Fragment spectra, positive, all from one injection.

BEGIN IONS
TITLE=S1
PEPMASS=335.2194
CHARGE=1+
335.219 100 precursor
95.086 6 C7H11+
107.086 5 C8H11+
93.070 5 C7H9+
81.070 5 C6H9+
109.101 4 C8H13+
125.096 4
294.241 4
121.101 3 C9H13+
133.101 3 C10H13+
123.080 3
119.086 3 C9H11+
147.117 3 C11H15+
109.065 3 C7H9O+
END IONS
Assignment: Likely formula C18H32O4 ([M+Na]+, ion C18H32NaO4+). This scan alone may not settle the call. Eluted at 295 s.

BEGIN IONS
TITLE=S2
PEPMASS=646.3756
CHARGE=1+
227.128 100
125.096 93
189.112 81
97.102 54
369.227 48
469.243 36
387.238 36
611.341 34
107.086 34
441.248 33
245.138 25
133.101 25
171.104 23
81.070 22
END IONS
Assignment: Ranked ion formulas (unconfirmed): C36H56NO7S+ (100% of fragment height). Precursor loses H2O + NH3 to 611.341. Low-mass fragments fit 133.101 C10H13+, 107.086 C8H11+, 97.102 C7H13+, 81.070 C6H9+. Eluted at 296 s.

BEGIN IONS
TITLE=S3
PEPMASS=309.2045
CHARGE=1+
291.195 100 C18H27O3+
293.211 60
123.081 51
95.086 51 C7H11+
99.081 46 C6H11O+
81.070 41 C6H9+
273.185 31 C18H25O2+
107.086 30 C8H11+
193.122 30 C12H17O2+
149.023 29 C8H5O3+
93.070 29 C7H9+
109.101 29 C8H13+
151.112 26 C10H15O+
121.101 25 C9H13+
END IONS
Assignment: A weak lead: FA 18:4;O2, C18H28O4, [M+H]+. Eluted at 302 s.

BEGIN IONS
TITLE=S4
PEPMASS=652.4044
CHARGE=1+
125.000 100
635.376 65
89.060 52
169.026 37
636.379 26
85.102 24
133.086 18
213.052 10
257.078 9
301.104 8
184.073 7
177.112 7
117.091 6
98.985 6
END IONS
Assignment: Tentative composition C35H58NO10+. The call may need more than this one scan. Eluted at 296 s.

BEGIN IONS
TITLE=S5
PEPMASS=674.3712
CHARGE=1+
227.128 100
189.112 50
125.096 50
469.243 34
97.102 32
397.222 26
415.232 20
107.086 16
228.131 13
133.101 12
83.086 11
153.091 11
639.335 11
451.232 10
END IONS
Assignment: Precursor loses H2O + NH3 to 639.335. Low-mass fragments fit 133.101 C10H13+, 107.086 C8H11+, 97.102 C7H13+, 83.086 C6H11+. Eluted at 298 s.

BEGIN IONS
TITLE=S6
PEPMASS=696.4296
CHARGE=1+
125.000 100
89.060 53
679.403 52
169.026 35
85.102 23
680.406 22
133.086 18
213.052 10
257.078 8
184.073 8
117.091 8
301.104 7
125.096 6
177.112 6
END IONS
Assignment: Ranked ion formulas (unconfirmed): C35H63NNaO11+ (94% of fragment height). Precursor loses NH3 to 679.403. Low-mass fragments fit 133.086 C6H13O3+, 117.091 C6H13O2+, 89.060 C4H9O2+, 85.102 C6H13+. Eluted at 297 s.

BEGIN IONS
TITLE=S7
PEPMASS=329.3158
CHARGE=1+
268.263 100 C17H34NO+
269.266 25
329.316 12 precursor
81.070 7 C6H9+
277.216 6
109.101 6 C8H13+
173.117 6
95.086 5 C7H11+
93.070 4 C7H9+
139.112 4
295.227 3
107.086 3
121.101 3
155.106 3
END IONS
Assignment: Tentatively N,N-dimethyl-3-(tetradecanoylamino)propan-1-amine oxide, CCCCCCCCCCCCCC(=O)NCCC[N+](C)(C)[O-] or a related isomer (C19H40N2O2, [M+H]+). Likely class: Fatty Acyls. Eluted at 298 s.
Ranked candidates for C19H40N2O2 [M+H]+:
N,N-dimethyl-3-(tetradecanoylamino)propan-1-amine oxide, CCCCCCCCCCCCCC(=O)NCCC[N+](C)(C)[O-] (69%)
other (31%)

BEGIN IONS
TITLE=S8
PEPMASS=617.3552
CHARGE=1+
227.128 100 C12H19O4+
125.096 76
189.112 58 C9H17O4+
97.102 45 C7H13+
107.086 30 C8H11+
411.238 26 C22H35O7+
133.101 25 C10H13+
109.101 24 C8H13+
153.091 24 C9H13O2+
89.060 24 C4H9O2+
95.086 23 C7H11+
151.112 22 C10H15O+
81.070 22 C6H9+
83.086 22 C6H11+
END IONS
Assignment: Tentative composition C31H53O12+. Another ion of the same compound would help confirm this. Eluted at 300 s.

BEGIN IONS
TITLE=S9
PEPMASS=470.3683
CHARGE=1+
89.060 100 C4H9O2+
133.086 56 C6H13O3+
85.102 19 C6H13+
177.112 18 C8H17O4+
453.340 16
215.200 8 C13H27O2+
327.200 8 C14H31O8+
259.227 5
171.174 5 C11H23O+
454.344 5
90.063 5
117.091 5 C6H13O2+
127.148 4
283.175 4
END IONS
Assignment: [M+NH4]+ of C23H48O8; best candidate, uncertain: CCCCCCCCCOCCOCCOCCOCCOCCOCCOCCO. Likely class: Organooxygen compounds. Eluted at 303 s.
Ranked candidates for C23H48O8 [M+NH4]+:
CCCCCCCCCOCCOCCOCCOCCOCCOCCOCCO (62%)
other (38%)

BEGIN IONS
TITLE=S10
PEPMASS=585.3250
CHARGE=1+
125.096 100
227.127 81 C12H19O4+
189.112 81 C9H17O4+
97.102 59 C7H13+
153.091 43 C9H13O2+
397.222 40 C21H33O7+
107.086 39 C8H11+
109.101 30 C8H13+
83.086 25 C6H11+
95.086 24 C7H11+
89.060 24 C4H9O2+
93.070 24 C7H9+
585.329 24 precursor
99.044 22 C5H7O2+
END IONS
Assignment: Tentative composition C30H49O11+. Eluted at 295 s.

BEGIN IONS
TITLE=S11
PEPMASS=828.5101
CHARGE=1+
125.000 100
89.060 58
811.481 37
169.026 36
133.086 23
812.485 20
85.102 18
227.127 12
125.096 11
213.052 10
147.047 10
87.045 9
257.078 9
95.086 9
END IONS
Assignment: Low-mass fragments fit 133.086 C6H13O3+, 95.086 C7H11+, 89.060 C4H9O2+, 87.045 C4H7O2+, 85.102 C6H13+. Eluted at 299 s.

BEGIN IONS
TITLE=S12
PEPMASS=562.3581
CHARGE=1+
125.096 100
189.112 88 C9H17O4+
227.128 86 C12H19O4+
95.086 83 C7H11+
385.222 64 C20H33O7+
97.102 62 C7H13+
527.321 54 C28H47O9+
369.227 52 C20H33O6+
83.086 37 C6H11+
109.101 34 C8H13+
547.324 28
125.000 28
107.086 27 C8H11+
245.138 27 C12H21O5+
END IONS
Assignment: Tentative composition C28H52NO10+. Eluted at 295 s.

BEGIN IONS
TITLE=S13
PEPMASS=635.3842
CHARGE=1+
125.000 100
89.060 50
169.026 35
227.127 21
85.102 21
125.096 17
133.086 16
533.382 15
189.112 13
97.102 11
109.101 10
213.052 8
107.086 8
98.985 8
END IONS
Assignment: Ranked ion formulas (unconfirmed): C32H61O8P2+ (100% of fragment height). Low-mass fragments fit 133.086 C6H13O3+, 109.101 C8H13+, 107.086 C8H11+, 97.102 C7H13+, 89.060 C4H9O2+, 85.102 C6H13+. Eluted at 296 s.

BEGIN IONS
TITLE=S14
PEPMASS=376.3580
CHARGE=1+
376.357 100 precursor
119.086 44 C9H11+
91.055 37 C7H7+
284.294 20 C18H38NO+
201.148 12
125.096 10
107.086 7 C8H11+
256.263 6 C16H34NO+
343.247 5
127.112 5 C8H15O+
217.143 5
84.045 5 C4H6NO+
120.089 5
93.070 5 C7H9+
END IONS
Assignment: Tentative composition C25H46NO+. Eluted at 297 s.

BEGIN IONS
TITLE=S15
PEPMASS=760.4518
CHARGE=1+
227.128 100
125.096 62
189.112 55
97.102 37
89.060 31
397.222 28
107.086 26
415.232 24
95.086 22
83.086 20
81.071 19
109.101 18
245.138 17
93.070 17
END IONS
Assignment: Low-mass fragments fit 109.101 C8H13+, 107.086 C8H11+, 97.102 C7H13+, 95.086 C7H11+, 93.070 C7H9+, 89.060 C4H9O2+, 83.086 C6H11+, 81.071 C6H9+. Eluted at 302 s.

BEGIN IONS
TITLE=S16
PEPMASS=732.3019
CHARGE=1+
177.055 100 C10H9O3+
145.028 34 C9H5O2+
137.060 11 C8H9O2+
178.058 11
227.127 7 C12H19O4+
125.096 5
117.034 5 C8H5O+
117.091 4
189.112 3
107.086 3
203.107 3
109.101 3
95.086 3
146.032 3
END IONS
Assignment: [M+NH4]+ of C40H42O12; best candidate, uncertain: COc1cc(C=CC(=O)OCC(Cc2ccc(O)c(OC)c2)C(COC(=O)C=Cc2ccc(O)c(OC)c2)Cc2ccc(O)c(OC)c2)ccc1O. Likely class: Dibenzylbutane lignans. Eluted at 297 s.
Ranked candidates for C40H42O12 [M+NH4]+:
COc1cc(C=CC(=O)OCC(Cc2ccc(O)c(OC)c2)C(COC(=O)C=Cc2ccc(O)c(OC)c2)Cc2ccc(O)c(OC)c2)ccc1O (61%)
COc1ccc(C=CC(=O)OCC(Cc2ccc(O)c(OC)c2)C(COC(=O)C=Cc2ccc(O)c(OC)c2)Cc2ccc(O)c(OC)c2)cc1O (7%)
other (32%)

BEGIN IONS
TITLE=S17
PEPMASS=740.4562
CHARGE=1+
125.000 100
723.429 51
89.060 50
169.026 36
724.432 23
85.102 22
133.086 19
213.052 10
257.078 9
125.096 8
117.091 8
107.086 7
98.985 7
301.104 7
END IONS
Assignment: Ranked ion formulas (unconfirmed): C37H67NNaO12+ (94% of fragment height). Precursor loses NH3 to 723.429. Low-mass fragments fit 133.086 C6H13O3+, 117.091 C6H13O2+, 107.086 C8H11+, 89.060 C4H9O2+, 85.102 C6H13+. Eluted at 298 s.

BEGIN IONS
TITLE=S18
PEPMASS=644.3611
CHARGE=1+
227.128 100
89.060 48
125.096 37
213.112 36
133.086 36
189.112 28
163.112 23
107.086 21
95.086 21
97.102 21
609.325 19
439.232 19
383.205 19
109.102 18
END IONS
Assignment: Ranked ion formulas (unconfirmed): C32H54NO12+ (100% of fragment height). Precursor loses H2O + NH3 to 609.325. Low-mass fragments fit 163.112 C11H15O+, 133.086 C6H13O3+, 109.102 C8H13+, 107.086 C8H11+, 97.102 C7H13+, 95.086 C7H11+, 89.060 C4H9O2+. Eluted at 300 s.

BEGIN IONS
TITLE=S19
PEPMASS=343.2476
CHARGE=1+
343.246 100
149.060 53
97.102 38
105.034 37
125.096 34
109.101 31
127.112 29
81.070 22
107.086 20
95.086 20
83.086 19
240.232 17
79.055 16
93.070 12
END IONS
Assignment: Low-mass fragments fit 127.112 C8H15O+, 109.101 C8H13+, 107.086 C8H11+, 97.102 C7H13+, 95.086 C7H11+, 93.070 C7H9+, 83.086 C6H11+, 81.070 C6H9+, 79.055 C6H7+. Eluted at 301 s.

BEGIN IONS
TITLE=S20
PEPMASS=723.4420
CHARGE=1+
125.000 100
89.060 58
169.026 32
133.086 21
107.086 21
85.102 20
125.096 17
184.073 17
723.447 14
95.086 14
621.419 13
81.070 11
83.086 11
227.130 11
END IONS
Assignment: Low-mass fragments fit 133.086 C6H13O3+, 107.086 C8H11+, 95.086 C7H11+, 89.060 C4H9O2+, 85.102 C6H13+, 83.086 C6H11+, 81.070 C6H9+. Eluted at 297 s.

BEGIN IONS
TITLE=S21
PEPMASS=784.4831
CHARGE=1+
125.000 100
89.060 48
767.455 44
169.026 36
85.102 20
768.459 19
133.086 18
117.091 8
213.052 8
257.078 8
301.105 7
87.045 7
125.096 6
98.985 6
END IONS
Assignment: Low-mass fragments fit 133.086 C6H13O3+, 117.091 C6H13O2+, 89.060 C4H9O2+, 87.045 C4H7O2+, 85.102 C6H13+. Eluted at 297 s.

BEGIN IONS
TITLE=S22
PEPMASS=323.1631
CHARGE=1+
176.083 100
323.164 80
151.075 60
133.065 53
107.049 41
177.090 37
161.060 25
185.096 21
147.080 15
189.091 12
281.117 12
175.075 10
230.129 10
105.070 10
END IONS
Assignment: Ranked ion formulas (unconfirmed): C21H23O3+ (93% of fragment height); C16H24ClN4O+ (100% of fragment height). Assuming C21H23O3+: fragments: 281.117 C18H17O3+, 189.091 C12H13O2+, 185.096 C13H13O+, 177.090 C11H13O2+, 175.075 C11H11O2+, 161.060 C10H9O2+, 151.075 C9H11O2+, 147.080 C10H11O+, 133.065 C9H9O+, 107.049 C7H7O+, 105.070 C8H9+. Precursor loses C3H6 to 281.117. Eluted at 298 s.

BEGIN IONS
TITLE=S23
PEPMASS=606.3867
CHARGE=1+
227.128 100 C12H19O4+
125.096 83
189.112 69 C9H17O4+
97.102 50 C7H13+
89.060 28 C4H9O2+
107.086 28 C8H11+
245.138 25 C12H21O5+
95.086 24 C7H11+
125.000 24
591.349 23
139.112 23 C9H15O+
83.086 23 C6H11+
203.128 23 C10H19O4+
241.143 23 C13H21O4+
END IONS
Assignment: Tentative composition C30H56NO11+. This scan alone may not settle the call. Eluted at 298 s.

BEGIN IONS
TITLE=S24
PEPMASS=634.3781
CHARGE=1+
227.128 100 C12H19O4+
125.096 69
189.112 62 C9H17O4+
97.102 43 C7H13+
411.237 36 C22H35O7+
429.248 36 C22H37O8+
89.060 33 C4H9O2+
107.086 31 C8H11+
241.143 31 C13H21O4+
415.232 28 C21H35O8+
599.342 23 C31H51O11+
581.330 23 C31H49O10+
81.070 23 C6H9+
109.101 23 C8H13+
END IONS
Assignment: Tentative composition C31H56NO12+. Eluted at 302 s.

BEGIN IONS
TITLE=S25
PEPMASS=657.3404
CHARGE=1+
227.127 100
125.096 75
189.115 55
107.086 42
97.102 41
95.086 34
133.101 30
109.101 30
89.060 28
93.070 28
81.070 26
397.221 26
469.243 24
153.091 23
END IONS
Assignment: Low-mass fragments fit 133.101 C10H13+, 109.101 C8H13+, 107.086 C8H11+, 97.102 C7H13+, 95.086 C7H11+, 93.070 C7H9+, 89.060 C4H9O2+, 81.070 C6H9+. Eluted at 300 s.

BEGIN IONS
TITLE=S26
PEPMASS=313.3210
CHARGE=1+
268.263 100 C17H34NO+
313.321 61 precursor
149.060 31
269.267 23
105.034 6
155.143 5 C10H19O+
95.086 5 C7H11+
81.070 4 C6H9+
109.101 4
127.112 3
86.097 3
83.086 3
93.070 3
125.096 2
END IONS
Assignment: Likely N-[3-(dimethylamino)propyl]tetradecanamide, CCCCCCCCCCCCCC(=O)NCCCN(C)C or a close isomer (C19H40N2O, [M+H]+). Eluted at 299 s.
Ranked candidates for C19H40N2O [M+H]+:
N-[3-(dimethylamino)propyl]tetradecanamide, CCCCCCCCCCCCCC(=O)NCCCN(C)C (77%)
other (23%)

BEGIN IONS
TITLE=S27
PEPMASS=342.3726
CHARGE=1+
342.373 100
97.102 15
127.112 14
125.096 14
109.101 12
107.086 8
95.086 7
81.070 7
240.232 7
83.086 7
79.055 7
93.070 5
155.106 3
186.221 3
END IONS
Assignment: Tentative composition C22H48NO+. Eluted at 300 s.

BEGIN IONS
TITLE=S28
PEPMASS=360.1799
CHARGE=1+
149.060 100 C9H9O2+
106.050 63
150.063 22
105.034 14 C7H5O+
95.086 11 C7H11+
125.096 10
88.040 9
121.101 9 C9H13+
109.101 9 C8H13+
107.086 9 C8H11+
81.070 8 C6H9+
149.132 7 C11H17+
93.070 7 C7H9+
133.101 5 C10H13+
END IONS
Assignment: Tentative composition C20H26NO5+. This scan alone may not settle the call. Eluted at 303 s.

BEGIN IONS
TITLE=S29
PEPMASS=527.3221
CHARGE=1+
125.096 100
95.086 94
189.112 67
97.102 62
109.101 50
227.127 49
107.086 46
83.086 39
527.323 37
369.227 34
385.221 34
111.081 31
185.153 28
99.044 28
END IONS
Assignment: Ranked ion formulas (unconfirmed): C28H47O9+ (96% of fragment height). Assuming C28H47O9+: main product ions: 385.221 C20H33O7+, 369.227 C20H33O6+, 227.127 C12H19O4+, 189.112 C9H17O4+, 185.153 C11H21O2+, 111.081 C7H11O+, 109.101 C8H13+, 107.086 C8H11+, 99.044 C5H7O2+, 97.102 C7H13+, 95.086 C7H11+, 83.086 C6H11+. Eluted at 296 s.

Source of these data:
Listed for the study as a whole: Homo sapiens, environmental samples
Acquired on: Orbitrap (Q-Exactive)
Preparation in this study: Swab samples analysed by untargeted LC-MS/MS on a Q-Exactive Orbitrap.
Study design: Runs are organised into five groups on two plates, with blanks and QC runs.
Material: swab
Repository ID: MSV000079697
